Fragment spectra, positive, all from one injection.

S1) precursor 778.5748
67.0550 [25] [C5H7+]
79.0550 [20] [C6H7+]
81.0706 [29] [C6H9+]
91.0547 [31] [C7H7+]
93.0704 [26] [C7H9+]
95.0860 [26] [C7H11+]
116.1438 [81] [C7H18N+]
184.0736 [100] [C5H15NO4P+]
387.2899 [92] [C25H39O3+]
392.2913 [36]
Result: Composition C45H81NO7P+; not identified further. Likely class: Glycerophospholipids. A better scan would help confirm this. Confidence 0.97. Observed at 609 s.

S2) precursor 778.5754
57.0344 [23] [C3H5O+]
57.0707 [56] [C4H9+]
59.0501 [4]
71.0863 [62] [C5H11+]
85.1019 [38] [C6H13+]
91.9293 [5]
116.1438 [38] [C7H18N+]
184.0747 [4] [C5H15NO4P+]
637.5557 [100]
638.5604 [30]
Result: Best ion formula, uncertain: C45H81NO7P+. Confidence 0.57. Observed at 589 s.

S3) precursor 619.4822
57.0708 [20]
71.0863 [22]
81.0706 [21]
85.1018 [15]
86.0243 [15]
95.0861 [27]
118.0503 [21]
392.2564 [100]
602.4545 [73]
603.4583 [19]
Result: Low-mass fragments fit 118.0503 C4H8NO3+, 95.0861 C7H11+, 86.0243 C3H4NO2+, 85.1018 C6H13+, 81.0706 C6H9+, 71.0863 C5H11+, 57.0708 C4H9+. Candidate ion formulas, none certain: C35H63N4O5+ (score 0.21, explains 91%). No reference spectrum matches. Observed at 591 s.

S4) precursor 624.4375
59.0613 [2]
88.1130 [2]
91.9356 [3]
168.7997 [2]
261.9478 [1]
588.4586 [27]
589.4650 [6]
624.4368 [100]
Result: Low-mass fragments fit 88.1130 C5H14N+, 59.0613 C2H7N2+. No formula scored well. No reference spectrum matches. Observed at 591 s.

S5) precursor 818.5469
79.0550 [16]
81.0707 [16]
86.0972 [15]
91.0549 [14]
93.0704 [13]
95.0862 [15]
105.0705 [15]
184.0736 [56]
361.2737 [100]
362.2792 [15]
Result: Low-mass fragments fit 105.0705 C8H9+, 95.0862 C7H11+, 93.0704 C7H9+, 91.0549 C7H7+, 86.0972 C5H12N+, 81.0707 C6H9+, 79.0550 C6H7+. No formula scored well. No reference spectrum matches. Observed at 584 s.

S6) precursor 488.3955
57.0707 [50] [C4H9+]
59.0610 [3]
67.0552 [3]
73.0294 [2]
74.0974 [6]
109.1015 [13] [C8H13+]
127.1120 [39] [C8H15O+]
327.2533 [100] [C19H35O4+ (loss of C8H19NO2)]
328.2563 [13]
Result: Best ion formula, uncertain: C27H54NO6+. Observed at 593 s.

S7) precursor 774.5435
60.0817 [4] [C3H10N+]
86.0971 [19] [C5H12N+]
87.1002 [3]
120.9663 [6]
125.0001 [11]
164.0084 [3]
184.0736 [100]
185.0771 [16]
186.0784 [3]
731.4960 [2]
Result: Best ion formula, uncertain: C43H78NNaO7P+. Another ion of the same compound would help confirm this. Confidence 0.78. Observed at 604 s.

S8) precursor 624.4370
57.0707 [3] [C4H9+]
59.0612 [3]
81.0706 [4] [C6H9+]
95.0862 [3] [C7H11+]
118.0503 [4] [C4H8NO3+]
263.2375 [4] [C18H31O+]
281.2476 [5]
588.4591 [19]
589.4660 [5]
624.4369 [100] [C34H64ClNNaO5+ (precursor)]
Result: Best ion formula, uncertain: C34H64ClNNaO5+. Confidence 0.52. Observed at 615 s.

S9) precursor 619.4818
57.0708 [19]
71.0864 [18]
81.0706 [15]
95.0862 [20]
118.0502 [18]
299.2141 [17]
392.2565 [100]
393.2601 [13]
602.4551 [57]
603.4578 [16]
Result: Precursor loses NH3 to 602.4551. Low-mass fragments fit 118.0502 C4H8NO3+, 95.0862 C7H11+, 81.0706 C6H9+, 71.0864 C5H11+, 57.0708 C4H9+. Candidate ion formulas, none certain: C35H63N4O5+ (score 0.33, explains 91%). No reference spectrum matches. Observed at 614 s.

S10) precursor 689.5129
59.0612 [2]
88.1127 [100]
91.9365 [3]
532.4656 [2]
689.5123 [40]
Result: Best ion formula, uncertain: C43H70NaO5+. Another ion of the same compound would help confirm this. Much of the strong signal is not assigned to this ion. Observed at 597 s.

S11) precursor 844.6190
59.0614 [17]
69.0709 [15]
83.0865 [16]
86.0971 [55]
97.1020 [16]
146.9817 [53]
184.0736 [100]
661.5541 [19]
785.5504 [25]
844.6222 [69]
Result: Precursor loses C3H9N to 785.5504. Low-mass fragments fit 97.1020 C7H13+, 86.0971 C5H12N+, 83.0865 C6H11+, 69.0709 C5H9+, 59.0614 C2H7N2+. No formula scored well. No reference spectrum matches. Observed at 592 s.

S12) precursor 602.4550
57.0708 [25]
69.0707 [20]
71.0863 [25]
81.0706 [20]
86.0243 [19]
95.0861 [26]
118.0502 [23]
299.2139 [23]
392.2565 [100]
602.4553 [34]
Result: Candidate ion formulas, none certain: C33H65NO6P+ (score 0.65, explains 95%). Assuming C33H65NO6P+: assigned ions: 392.2565 C19H39NO5P+, 118.0502 C4H8NO3+, 95.0861 C7H11+, 86.0243 C3H4NO2+, 81.0706 C6H9+, 71.0863 C5H11+, 69.0707 C5H9+, 57.0708 C4H9+. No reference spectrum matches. Observed at 614 s.

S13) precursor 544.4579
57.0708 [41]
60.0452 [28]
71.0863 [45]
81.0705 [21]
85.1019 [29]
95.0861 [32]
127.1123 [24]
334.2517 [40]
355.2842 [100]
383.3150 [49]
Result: Low-mass fragments fit 127.1123 C8H15O+, 95.0861 C7H11+, 85.1019 C6H13+, 81.0705 C6H9+, 71.0863 C5H11+, 60.0452 C2H6NO+, 57.0708 C4H9+. No formula scored well. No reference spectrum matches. Observed at 608 s.

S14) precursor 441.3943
57.0707 [33] [C4H9+]
59.0613 [100]
71.0863 [63] [C5H11+]
85.1019 [10] [C6H13+]
88.1128 [8]
101.0606 [43] [C5H9O2+]
111.0447 [41] [C6H7O2+]
129.0549 [47] [C6H9O3+]
147.0656 [25] [C6H11O4+]
241.1788 [6]
Result: C27H53O4+; most likely C27H52O4 as [M+H]+. No structure assigned. Likely class: Fatty Acyls. Confidence 0.90. Observed at 608 s.
Candidates for C27H52O4 [M+H]+, with the chance of each: CCCCCCCCCCCCCOC(=O)CCCCC(=O)OCCCCCCCC (in silico): 14% | something else: 86%

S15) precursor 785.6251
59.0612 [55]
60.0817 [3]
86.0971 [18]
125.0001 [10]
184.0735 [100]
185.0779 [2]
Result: Low-mass fragments fit 86.0971 C5H12N+, 59.0612 C2H7N2+. No formula scored well. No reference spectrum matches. Observed at 607 s.

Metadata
Species: Homo sapiens
Study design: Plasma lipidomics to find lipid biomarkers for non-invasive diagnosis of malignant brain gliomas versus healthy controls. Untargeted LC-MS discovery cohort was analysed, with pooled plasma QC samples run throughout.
Material: plasma
Extract: chloroform/methanol (2:1)
Data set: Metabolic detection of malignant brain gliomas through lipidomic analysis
